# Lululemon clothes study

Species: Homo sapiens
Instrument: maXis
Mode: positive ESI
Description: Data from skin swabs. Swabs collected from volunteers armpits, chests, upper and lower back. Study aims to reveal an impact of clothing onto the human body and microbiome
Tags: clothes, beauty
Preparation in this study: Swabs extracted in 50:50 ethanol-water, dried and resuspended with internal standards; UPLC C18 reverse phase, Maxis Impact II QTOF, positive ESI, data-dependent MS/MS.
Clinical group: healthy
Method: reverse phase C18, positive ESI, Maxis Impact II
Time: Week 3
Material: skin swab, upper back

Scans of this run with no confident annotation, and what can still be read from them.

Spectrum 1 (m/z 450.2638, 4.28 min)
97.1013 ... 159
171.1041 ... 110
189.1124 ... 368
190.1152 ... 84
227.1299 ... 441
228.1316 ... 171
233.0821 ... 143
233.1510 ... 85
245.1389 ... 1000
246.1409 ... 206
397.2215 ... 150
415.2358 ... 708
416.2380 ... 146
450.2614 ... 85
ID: Fragment formulas: 415.2358 C21H35O8+, 245.1389 C12H21O5+. Tentative composition C21H40NO9+.

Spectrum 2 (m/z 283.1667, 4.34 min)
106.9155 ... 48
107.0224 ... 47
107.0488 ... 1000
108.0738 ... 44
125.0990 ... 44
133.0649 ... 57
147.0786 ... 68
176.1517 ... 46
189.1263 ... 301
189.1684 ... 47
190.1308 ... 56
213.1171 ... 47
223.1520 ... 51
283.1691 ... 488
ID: Likely formula C19H22O2 ([M+H]+, ion C19H23O2+). A better scan would help confirm this. Estimated probability 0.74.

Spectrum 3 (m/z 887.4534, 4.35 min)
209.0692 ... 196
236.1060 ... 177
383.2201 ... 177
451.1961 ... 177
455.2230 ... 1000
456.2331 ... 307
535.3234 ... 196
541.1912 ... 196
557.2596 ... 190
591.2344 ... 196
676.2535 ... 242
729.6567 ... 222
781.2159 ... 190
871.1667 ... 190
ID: Tentative composition C42H72NaO18+.

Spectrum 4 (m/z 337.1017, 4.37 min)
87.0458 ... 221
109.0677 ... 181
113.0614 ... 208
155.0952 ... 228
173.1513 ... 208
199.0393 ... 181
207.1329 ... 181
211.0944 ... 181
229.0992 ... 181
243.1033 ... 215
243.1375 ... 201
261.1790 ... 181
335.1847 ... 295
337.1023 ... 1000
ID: Tentative composition C18H18NaO5+. This ion alone may not settle the call. Some main peaks are unassigned, so the spectrum may be mixed.

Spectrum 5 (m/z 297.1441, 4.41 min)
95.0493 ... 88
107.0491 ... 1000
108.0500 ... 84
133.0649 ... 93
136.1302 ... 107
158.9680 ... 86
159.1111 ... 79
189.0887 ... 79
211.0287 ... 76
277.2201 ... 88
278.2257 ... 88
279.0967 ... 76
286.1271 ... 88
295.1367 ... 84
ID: Tentative composition C14H21N2O5+. This spectrum alone may not be enough to confirm it. Estimated probability 0.55.

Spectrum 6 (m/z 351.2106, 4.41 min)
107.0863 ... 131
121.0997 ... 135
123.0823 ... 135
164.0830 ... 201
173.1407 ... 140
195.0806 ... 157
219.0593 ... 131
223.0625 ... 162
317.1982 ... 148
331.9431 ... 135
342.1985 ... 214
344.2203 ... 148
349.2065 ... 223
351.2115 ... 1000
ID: Tentative composition C18H32NaO5+. This ion alone may not settle the call.

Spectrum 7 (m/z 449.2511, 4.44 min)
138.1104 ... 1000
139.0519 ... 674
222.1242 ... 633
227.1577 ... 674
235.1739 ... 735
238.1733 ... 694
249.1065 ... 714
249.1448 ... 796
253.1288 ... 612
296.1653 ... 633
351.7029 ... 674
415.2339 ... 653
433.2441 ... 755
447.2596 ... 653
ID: Tentative composition C25H37O7+. A better scan would help confirm this. Some main peaks are unassigned, so the spectrum may be mixed.

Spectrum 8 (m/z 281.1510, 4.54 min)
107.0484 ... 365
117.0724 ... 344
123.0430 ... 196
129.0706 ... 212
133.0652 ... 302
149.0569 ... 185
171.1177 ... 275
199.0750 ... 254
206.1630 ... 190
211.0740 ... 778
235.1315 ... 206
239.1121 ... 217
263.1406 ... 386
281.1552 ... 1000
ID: Losses from the precursor: H2O to 263.1406. Tentative composition C19H21O2+. A better scan would help confirm this.

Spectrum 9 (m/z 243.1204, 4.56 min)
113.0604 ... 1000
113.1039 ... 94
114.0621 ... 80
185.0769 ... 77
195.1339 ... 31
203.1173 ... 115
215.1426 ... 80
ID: Tentative composition C12H19O5+. This ion alone may not settle the call. Estimated probability 0.71.

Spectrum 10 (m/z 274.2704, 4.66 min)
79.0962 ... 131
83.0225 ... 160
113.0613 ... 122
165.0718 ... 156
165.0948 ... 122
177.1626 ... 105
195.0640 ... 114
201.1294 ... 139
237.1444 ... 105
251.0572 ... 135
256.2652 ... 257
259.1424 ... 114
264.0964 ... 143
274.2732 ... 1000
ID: Tentative composition C16H36NO2+. A better scan would help confirm this. Some main peaks are unassigned, so the spectrum may be mixed.

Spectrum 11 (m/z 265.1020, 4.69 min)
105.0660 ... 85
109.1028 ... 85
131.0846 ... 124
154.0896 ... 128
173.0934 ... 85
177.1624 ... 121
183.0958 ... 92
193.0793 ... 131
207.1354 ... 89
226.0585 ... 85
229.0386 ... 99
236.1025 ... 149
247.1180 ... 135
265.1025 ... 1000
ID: Tentative composition C12H18NaO5+. This ion alone may not settle the call.

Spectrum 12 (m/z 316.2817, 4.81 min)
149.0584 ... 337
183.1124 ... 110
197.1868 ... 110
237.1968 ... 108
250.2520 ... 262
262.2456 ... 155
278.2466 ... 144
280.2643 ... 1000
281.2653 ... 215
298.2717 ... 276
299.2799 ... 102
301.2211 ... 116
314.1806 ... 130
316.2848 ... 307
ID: Losses from the precursor: H2O to 298.2717. Fragment formulas: 298.2717 C18H36NO2+, 280.2643 C18H34NO+. Tentative composition C18H38NO3+. Estimated probability 0.68.

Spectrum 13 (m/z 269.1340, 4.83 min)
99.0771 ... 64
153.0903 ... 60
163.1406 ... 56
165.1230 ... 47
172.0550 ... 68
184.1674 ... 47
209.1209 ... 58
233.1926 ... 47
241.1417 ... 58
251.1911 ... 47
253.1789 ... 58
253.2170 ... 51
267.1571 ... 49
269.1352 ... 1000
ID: Losses from the precursor: CO to 241.1417. Ion formula C12H22NaO5+; adduct and structure open. This ion alone may not settle the call.

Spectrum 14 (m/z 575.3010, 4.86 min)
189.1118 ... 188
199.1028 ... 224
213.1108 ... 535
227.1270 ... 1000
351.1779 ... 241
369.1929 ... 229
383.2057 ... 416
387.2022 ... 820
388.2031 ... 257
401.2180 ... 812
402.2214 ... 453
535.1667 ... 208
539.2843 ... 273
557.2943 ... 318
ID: Losses from the precursor: H2O to 557.2943, 2 H2O to 539.2843. Tentative composition C28H47O12+.

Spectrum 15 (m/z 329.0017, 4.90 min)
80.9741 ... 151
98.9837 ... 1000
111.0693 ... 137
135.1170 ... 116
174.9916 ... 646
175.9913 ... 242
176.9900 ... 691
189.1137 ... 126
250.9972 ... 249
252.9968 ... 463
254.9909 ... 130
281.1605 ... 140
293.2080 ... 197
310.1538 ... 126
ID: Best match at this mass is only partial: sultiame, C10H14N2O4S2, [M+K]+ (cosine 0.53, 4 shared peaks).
